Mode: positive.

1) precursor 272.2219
| 90.0553 | 1000 | "C3H8NO2+"
| 272.2228 | 277 | "C15H30NO3+ (precursor)"
| 116.1237 | 90 |
| 109.1055 | 86 |
| 165.1656 | 77 |
| 83.0209 | 72 |
| 91.0610 | 71 |
| 247.9628 | 66 |
| 183.1790 | 64 |
| 202.0172 | 60 |
Interpretation: Ion C15H30NO3+, likely [M+H]+ of C15H29NO3; structure open. Likely class: Carboxylic acids and derivatives. Estimated probability 0.88. tR 6.0 min.
Candidates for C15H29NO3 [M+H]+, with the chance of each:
  2-(dodecanoylamino)propanoic acid, CCCCCCCCCCCC(=O)NC(C)C(=O)O, p=8%
  N-Dodecanoyl-N-methylglycine, CCCCCCCCCCCC(=O)N(C)CC(=O)O, p=7%
  something else, p=85%

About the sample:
Species named by the depositors: Homo sapiens
Instrument: maXis
Material: personal beauty product
Method: UPLC-Q-TOF maXis positive mode
Study: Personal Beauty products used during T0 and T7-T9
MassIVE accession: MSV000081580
